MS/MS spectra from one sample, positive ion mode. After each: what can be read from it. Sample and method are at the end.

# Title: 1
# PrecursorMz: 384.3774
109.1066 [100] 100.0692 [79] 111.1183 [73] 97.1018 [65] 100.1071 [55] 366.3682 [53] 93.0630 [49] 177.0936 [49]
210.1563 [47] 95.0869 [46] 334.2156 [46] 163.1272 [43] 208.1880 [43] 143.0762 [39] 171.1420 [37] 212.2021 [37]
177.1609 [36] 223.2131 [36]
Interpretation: Tentative composition C24H50NO2+. This scan alone may not settle the call. Eluted at 535 s.

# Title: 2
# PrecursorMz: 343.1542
163.0755 [100][C10H11O2+ (piece *CC(C)OC(=O)c1ccccc1)] 341.3355 [20] 341.2392 [19] 341.3120 [13] 327.2394 [13] 145.1050 [12] 127.0747 [12][C7H11O2+] 164.0810 [12]
105.0349 [11][C7H5O+ benzoyl] 341.2672 [8] 268.1824 [7] 285.0067 [7] 187.0830 [4]
Interpretation: [M+H]+ of C20H22O5, probably Di(propylene glycol) dibenzoate, CC(COCC(C)OC(=O)c1ccccc1)OC(=O)c1ccccc1. Eluted at 541 s.
Candidates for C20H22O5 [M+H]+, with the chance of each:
  Di(propylene glycol) dibenzoate, CC(COCC(C)OC(=O)c1ccccc1)OC(=O)c1ccccc1: 0.81
  2-(2-benzoyloxypropoxy)propyl benzoate, CC(COC(=O)c1ccccc1)OCC(C)OC(=O)c1ccccc1: 0.05
  none of these: 0.14

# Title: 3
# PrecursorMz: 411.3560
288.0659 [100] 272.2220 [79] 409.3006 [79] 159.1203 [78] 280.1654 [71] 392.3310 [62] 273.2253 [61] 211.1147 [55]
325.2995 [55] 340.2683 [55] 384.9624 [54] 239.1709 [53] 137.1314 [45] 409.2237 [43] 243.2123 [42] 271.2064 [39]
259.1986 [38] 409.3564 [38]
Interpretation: Tentative composition C29H47O+. May be an in-source fragment. Eluted at 548 s.

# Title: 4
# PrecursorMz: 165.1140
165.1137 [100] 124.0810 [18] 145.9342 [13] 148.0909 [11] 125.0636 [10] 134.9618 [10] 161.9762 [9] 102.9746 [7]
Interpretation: Tentative composition C8H13N4+. This scan alone may not settle the call. Eluted at 596 s.

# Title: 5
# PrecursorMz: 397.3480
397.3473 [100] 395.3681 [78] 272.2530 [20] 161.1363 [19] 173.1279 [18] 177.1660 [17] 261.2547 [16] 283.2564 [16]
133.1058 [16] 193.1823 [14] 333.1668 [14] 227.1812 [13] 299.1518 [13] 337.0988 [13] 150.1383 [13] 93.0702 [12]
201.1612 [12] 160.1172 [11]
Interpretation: Tentative composition C28H45O+. This scan alone may not settle the call. Much of the strong signal is not assigned to this ion. Eluted at 563 s.

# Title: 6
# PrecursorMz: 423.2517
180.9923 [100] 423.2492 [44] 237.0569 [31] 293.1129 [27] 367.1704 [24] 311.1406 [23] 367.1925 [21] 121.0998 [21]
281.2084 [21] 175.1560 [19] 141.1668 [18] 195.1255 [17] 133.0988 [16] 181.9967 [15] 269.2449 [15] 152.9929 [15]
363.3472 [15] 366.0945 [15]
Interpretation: Tentative composition C20H40O7P+. This scan alone may not settle the call. Much of the strong signal is not assigned to this ion. Eluted at 560 s.

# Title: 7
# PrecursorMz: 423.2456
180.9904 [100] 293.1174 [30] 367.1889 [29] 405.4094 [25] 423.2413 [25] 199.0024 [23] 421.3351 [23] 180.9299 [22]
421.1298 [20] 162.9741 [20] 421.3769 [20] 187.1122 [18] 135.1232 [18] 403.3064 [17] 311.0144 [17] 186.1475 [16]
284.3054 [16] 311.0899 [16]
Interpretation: Tentative composition C20H40O7P+. This scan alone may not settle the call. Eluted at 545 s.

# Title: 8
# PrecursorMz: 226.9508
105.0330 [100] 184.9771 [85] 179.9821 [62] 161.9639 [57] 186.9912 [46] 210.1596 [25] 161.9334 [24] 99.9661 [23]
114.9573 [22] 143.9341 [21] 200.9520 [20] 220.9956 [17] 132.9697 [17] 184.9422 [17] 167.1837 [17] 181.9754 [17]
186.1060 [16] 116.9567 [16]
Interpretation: Likely inorganic or metal-containing ion. This scan alone may not settle the call. Eluted at 597 s.

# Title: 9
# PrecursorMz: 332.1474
149.0599 [100][C9H9O2+] 296.2012 [22] 149.1249 [21] 149.0231 [18][C8H5O3+] 105.0298 [16] 275.0795 [16] 133.0902 [13] 151.0926 [13]
267.1619 [9]
Interpretation: The ion is C18H22NO5+. This scan alone may not settle the call. Eluted at 579 s.
Candidates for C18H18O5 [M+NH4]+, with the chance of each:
  Diethylene glycol dibenzoate, O=C(OCCOCCOC(=O)c1ccccc1)c1ccccc1: 0.30
  none of these: 0.70

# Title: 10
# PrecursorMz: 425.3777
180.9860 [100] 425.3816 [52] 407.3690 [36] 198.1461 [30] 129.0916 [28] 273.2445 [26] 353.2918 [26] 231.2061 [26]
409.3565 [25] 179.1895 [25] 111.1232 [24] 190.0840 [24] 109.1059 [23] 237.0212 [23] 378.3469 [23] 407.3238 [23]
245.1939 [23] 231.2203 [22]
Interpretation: Tentative composition C30H49O+. This scan alone may not settle the call. Much of the strong signal is not assigned to this ion. Eluted at 541 s.

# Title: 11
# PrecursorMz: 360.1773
163.0742 [100][C10H11O2+] 105.0367 [16] 208.8974 [11] 164.0795 [10] 341.3049 [9] 299.0768 [7] 343.1669 [6] 91.0774 [5]
Interpretation: Likely Di(propylene glycol) dibenzoate, CC(COCC(C)OC(=O)c1ccccc1)OC(=O)c1ccccc1 or a close isomer (C20H22O5, [M+NH4]+). Class: Benzene and substituted derivatives. This scan alone may not settle the call. Eluted at 591 s.
Candidates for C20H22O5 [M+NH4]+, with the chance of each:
  Di(propylene glycol) dibenzoate, CC(COCC(C)OC(=O)c1ccccc1)OC(=O)c1ccccc1: 0.46
  2-(2-benzoyloxypropoxy)propyl benzoate, CC(COC(=O)c1ccccc1)OCC(C)OC(=O)c1ccccc1: 0.19
  2-(1-benzoyloxypropan-2-yloxy)propyl benzoate, CC(COC(=O)c1ccccc1)OC(C)COC(=O)c1ccccc1: 0.09
  3-(3-benzoyloxypropoxy)propyl benzoate, O=C(OCCCOCCCOC(=O)c1ccccc1)c1ccccc1: 0.08
  none of these: 0.18

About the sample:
Source given for the study: environmental samples
Acquired on: maXis
Sample: setting: temperate forest facility; treatment: cadaver decomposition; method: reverse phase C18, positive ESI, maXis II; material: soil swab near human cadaver
Title: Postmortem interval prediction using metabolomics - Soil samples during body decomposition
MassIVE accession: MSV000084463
